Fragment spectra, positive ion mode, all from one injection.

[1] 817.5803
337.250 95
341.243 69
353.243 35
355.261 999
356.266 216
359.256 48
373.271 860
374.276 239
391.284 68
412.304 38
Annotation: Ion formula C48H81O10+; adduct and structure open. This scan alone may not settle the call. RT 302 s.

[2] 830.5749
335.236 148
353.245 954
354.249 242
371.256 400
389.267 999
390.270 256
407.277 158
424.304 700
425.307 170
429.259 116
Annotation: Tentatively 3-alpha-7-beta-12-keto, CC(CCC(=O)O)C1CCC2C3C(O)CC4CC(O)CCC4(C)C3CC(=O)C12C (C24H38O5, [2M+NH4]+). This ion alone may not settle the call. RT 305 s.
Peak formulas, by exact mass: 335.236 C24H31O+; 353.245 C24H33O2+; 371.256 C24H35O3+; 389.267 C24H37O4+; 407.277 C24H39O5+; 424.304 C24H42NO5+; 429.259 C33H33+

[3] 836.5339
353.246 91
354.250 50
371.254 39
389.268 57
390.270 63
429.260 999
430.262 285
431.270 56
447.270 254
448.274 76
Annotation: Best ion formula, uncertain: C48H76NaO10+. The selected precursor is its M+1 isotope peak. RT 306 s.

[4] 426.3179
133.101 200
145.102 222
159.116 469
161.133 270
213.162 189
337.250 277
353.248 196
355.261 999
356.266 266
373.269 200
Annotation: [M+NH4]+ of C24H40O5, probably Muricholic acid, CC(CCC(=O)O)C1CCC2C3C(O)C(O)C4CC(O)CCC4(C)C3CCC12C. Class: Steroids and steroid derivatives. RT 309 s.
Peak formulas, by exact mass: 133.101 C10H13+; 145.102 C11H13+; 159.116 C12H15+; 355.261 C24H35O2+ (H9NO3 lost)
Structure candidates for C24H40O5 [M+NH4]+, most likely first: 70% Muricholic acid, CC(CCC(=O)O)C1CCC2C3C(O)C(O)C4CC(O)CCC4(C)C3CCC12C; 5% CC(CCC(=O)O)C1CCC2C3C(O)CC4CC(O)CCC4(C)C3C(O)CC12C; 25% none of these

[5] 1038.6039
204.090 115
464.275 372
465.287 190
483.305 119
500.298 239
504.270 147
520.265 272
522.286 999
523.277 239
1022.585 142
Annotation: Ion formula C52H93N3NaO12S2+; adduct and structure open. This ion alone may not settle the call. Some main peaks are unassigned, so the spectrum may be mixed. RT 318 s.

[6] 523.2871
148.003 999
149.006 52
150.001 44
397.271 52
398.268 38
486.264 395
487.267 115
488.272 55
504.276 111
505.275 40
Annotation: Best ion formula, uncertain: C26H45NNaO6S+. The selected precursor is its M+1 isotope peak. RT 319 s.

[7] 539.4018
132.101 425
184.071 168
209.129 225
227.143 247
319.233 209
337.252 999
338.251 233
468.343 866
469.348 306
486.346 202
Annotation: Ion formula C30H55N2O6+; adduct and structure open. RT 339 s.

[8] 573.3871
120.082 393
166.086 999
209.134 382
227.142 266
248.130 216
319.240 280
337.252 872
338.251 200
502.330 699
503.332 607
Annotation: Tentatively Phe-CA, CC(CCC(=O)NC(Cc1ccccc1)C(=O)O)C1CCC2C3C(O)CC4CC(O)CCC4(C)C3CC(O)C12C (C33H49NO6, [M+NH4]+). Class: Steroids and steroid derivatives. RT 346 s.
Peak formulas, by exact mass: 166.086 C9H12NO2+; 227.142 C16H19O+; 248.130 C17H16N2+•; 319.240 C24H31+; 337.252 C24H33O+; 502.330 C33H44NO3+ (H9NO3 lost)
Structure candidates for C33H49NO6 [M+NH4]+, most likely first: 54% Phe-CA, CC(CCC(=O)NC(Cc1ccccc1)C(=O)O)C1CCC2C3C(O)CC4CC(O)CCC4(C)C3CC(O)C12C; 46% none of these

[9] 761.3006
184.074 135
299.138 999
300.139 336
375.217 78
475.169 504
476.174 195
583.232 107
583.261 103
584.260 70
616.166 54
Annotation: Best ion formula, uncertain: C39H45N4O12+. RT 351 s.
Peak formulas, by exact mass: 184.074 C10H8N4+•; 299.138 C17H19N2O3+; 584.260 C30H38N3O9+
Structure candidates for C39H44N4O12 [M+H]+, most likely first: 30% Bilirubin glucuronide, C=CC1=C(C)C(=Cc2[nH]c(Cc3[nH]c(C=C4NC(=O)C(C)=C4C=C)c(C)c3CCC(=O)O)c(CCC(=O)OC3OC(C(=O)O)C(O)C(O)C3O)c2C)NC1=O; 12% mono(glucosyluronic acid)bilirubin, C=CC1=C(C)C(=Cc2[nH]c(Cc3[nH]c(C=C4NC(=O)C(C)=C4C=C)c(C)c3CCC(=O)OC3OC(C(=O)O)C(O)C(O)C3O)c(CCC(=O)O)c2C)NC1=O; 8% C=CC1=C(C)C(=Cc2[nH]c(Cc3[nH]c(C=C4NC(=O)C(C)=C4C=C)c(C)c3CCC(=O)O)c(CCC(=O)OC3C(O)OC(C(=O)O)C(O)C3O)c2C)NC1=O; 50% none of these

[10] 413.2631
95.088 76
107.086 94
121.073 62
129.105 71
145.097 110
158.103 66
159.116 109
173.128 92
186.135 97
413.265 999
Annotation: C24H38NaO4+; most likely C24H38O4 as [M+Na]+. No structure assigned. RT 354 s.

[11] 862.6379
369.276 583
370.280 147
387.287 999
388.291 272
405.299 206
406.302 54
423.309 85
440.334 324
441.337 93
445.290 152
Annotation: Best ion formula, uncertain: C50H88NO10+. This ion alone may not settle the call. RT 368 s.

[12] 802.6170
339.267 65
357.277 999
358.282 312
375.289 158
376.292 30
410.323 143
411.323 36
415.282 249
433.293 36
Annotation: [2M+NH4]+ of C24H40O4; a weak lead is ChenoDeoxyCholic acid, CC(CCC(=O)O)C1CCC2C3C(O)CC4CC(O)CCC4(C)C3CCC12C or something close to it. This ion alone may not settle the call. RT 371 s.
Peak formulas, by exact mass: 339.267 C24H35O+; 357.277 C24H37O2+; 375.289 C24H39O3+

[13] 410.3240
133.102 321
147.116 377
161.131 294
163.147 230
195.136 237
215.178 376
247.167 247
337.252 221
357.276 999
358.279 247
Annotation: Ion formula C24H44NO4+; adduct and structure open. RT 376 s.

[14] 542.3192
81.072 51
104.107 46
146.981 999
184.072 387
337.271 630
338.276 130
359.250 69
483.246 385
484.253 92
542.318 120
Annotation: C26H50NNaO7P+; most likely C26H50NO7P as [M+Na]+. No structure assigned. RT 378 s.
Peak formulas, by exact mass: 104.107 C5H14NO+; 146.981 C2H5NaO4P+; 337.271 C19H38NaO3+; 483.246 C23H41NaO7P+ (C3H9N lost); 542.318 C26H50NNaO7P+ (precursor)

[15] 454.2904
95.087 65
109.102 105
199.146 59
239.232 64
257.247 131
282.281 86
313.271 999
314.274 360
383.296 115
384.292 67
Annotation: Ion formula C21H45NO7P+; adduct and structure open. This scan alone may not settle the call. RT 386 s.

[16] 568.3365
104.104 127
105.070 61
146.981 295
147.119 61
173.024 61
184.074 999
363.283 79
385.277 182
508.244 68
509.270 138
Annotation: Likely the lipid LPC 22:6 (C30H50NO7P, [M+H]+). This scan alone may not settle the call. RT 391 s.
Peak formulas, by exact mass: 105.070 C8H9+; 184.074 C5H15NO4P+; 385.277 C28H35N+•

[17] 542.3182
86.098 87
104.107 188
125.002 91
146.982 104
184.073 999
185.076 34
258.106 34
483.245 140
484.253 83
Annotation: Best ion formula, uncertain: C26H50NNaO7P+. Class: Glycerophospholipids. RT 392 s.
Peak formulas, by exact mass: 104.107 C5H14NO+; 146.982 C2H5NaO4P+

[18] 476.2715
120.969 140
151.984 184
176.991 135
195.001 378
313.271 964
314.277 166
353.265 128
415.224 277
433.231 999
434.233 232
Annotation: Ion formula C21H44NNaO7P+; adduct and structure open. This ion alone may not settle the call. RT 395 s.

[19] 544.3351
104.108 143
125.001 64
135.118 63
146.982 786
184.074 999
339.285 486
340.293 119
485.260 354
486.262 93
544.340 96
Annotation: Best ion formula, uncertain: C28H51NO7P+. This scan alone may not settle the call. RT 400 s.

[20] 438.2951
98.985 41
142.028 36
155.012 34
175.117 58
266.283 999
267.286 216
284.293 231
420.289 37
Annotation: Tentatively the lipid LPE O-16:1 (C21H44NO6P, [M+H]+). This scan alone may not settle the call. RT 403 s.
Peak formulas, by exact mass: 266.283 C18H36N+

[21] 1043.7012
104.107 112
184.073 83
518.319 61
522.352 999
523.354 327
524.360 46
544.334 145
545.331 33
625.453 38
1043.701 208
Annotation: Ion formula C52H105N2O14P2+; adduct and structure open. Some main peaks are unassigned, so the spectrum may be mixed. RT 405 s.

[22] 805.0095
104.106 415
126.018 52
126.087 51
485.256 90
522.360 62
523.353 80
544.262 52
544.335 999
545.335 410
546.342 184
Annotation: Fragments with one fitting formula: 126.018 C5H4NO3+, 104.106 C5H14NO+. No formula scored well. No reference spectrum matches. RT 407 s.

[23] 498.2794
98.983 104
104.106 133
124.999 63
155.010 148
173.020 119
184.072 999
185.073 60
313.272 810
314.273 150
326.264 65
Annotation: Ion formula C22H45NO9P+; adduct and structure open. This scan alone may not settle the call. RT 413 s.

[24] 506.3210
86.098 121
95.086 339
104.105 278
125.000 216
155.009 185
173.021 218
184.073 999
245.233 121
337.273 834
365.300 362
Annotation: Ion formula C25H49NO7P+; adduct and structure open. Class: Glycerophospholipids. This scan alone may not settle the call. RT 413 s.
Peak formulas, by exact mass: 95.086 C7H11+; 125.000 C2H6O4P+; 155.009 C3H8O5P+; 173.021 C3H10O6P+; 184.073 C5H15NO4P+; 337.273 C21H37O3+

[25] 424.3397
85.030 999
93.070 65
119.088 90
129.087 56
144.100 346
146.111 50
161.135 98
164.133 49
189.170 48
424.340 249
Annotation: Ion formula C25H46NO4+; adduct and structure open. This scan alone may not settle the call. Some main peaks are unassigned, so the spectrum may be mixed. RT 413 s.

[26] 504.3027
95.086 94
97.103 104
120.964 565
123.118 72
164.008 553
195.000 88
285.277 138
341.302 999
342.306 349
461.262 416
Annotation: Ion formula C23H48NNaO7P+; adduct and structure open. This scan alone may not settle the call. RT 424 s.

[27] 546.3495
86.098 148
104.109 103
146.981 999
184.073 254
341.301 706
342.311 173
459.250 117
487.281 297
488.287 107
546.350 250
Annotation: Likely the lipid LPC 18:0 (C26H54NO7P, [M+Na]+). This scan alone may not settle the call. RT 427 s.
Peak formulas, by exact mass: 146.981 C2H5NaO4P+; 487.281 C23H45NaO7P+ (C3H9N lost); 546.350 C26H54NNaO7P+ (precursor)

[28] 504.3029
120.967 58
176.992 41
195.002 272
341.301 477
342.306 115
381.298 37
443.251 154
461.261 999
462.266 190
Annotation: Ion formula C23H48NNaO7P+; adduct and structure open. This scan alone may not settle the call. RT 431 s.

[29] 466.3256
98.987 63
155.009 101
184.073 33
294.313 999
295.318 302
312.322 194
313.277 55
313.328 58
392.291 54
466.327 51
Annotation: Best ion formula, uncertain: C23H49NO6P+. This ion alone may not settle the call. RT 442 s.

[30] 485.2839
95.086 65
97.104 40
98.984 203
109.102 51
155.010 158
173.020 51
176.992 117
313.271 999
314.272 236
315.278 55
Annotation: Ion formula C22H46O9P+; adduct and structure open. This ion alone may not settle the call. RT 443 s.

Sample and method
Source: Mus musculus
Acquired on: maXis 4G
Preparation in this study: Samples extracted with methanol-water (7:3) with sulfadimethoxine internal standard; reverse phase C18 LC-MS on a maXis qTOF, positive electrospray.
Study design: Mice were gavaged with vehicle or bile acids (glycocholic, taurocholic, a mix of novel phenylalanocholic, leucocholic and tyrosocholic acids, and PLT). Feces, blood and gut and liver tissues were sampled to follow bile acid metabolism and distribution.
Treatment: vehicle
Extract: methanol-water (7:3)
Material: jejunum
Project: Bile acids gavage experiment
Keywords: bile acids, mice
